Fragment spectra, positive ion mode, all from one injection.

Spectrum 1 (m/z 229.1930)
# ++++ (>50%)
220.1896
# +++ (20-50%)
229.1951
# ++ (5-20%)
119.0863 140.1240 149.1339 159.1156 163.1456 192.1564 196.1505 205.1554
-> Unknown. Observed at 3.8 min.

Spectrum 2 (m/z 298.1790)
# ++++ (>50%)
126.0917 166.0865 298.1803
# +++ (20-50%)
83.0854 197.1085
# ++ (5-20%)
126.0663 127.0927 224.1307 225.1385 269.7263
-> Small ions: 83.0854 C6H11+. Observed at 3.8 min.

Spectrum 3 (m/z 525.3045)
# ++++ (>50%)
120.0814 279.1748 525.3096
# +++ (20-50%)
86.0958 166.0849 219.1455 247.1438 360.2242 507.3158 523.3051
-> Small ions: 120.0814 C8H10N+, 86.0958 C5H12N+. Possible markers: 120.0814 (phenylalanine immonium), 86.0958 (leucine or isoleucine immonium). Observed at 3.8 min.

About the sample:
Species: Mus musculus
Instrument: maXis
Sample: material: cecum; treatment: Streptococcus with PIC
Project: CalTech murine model autism study
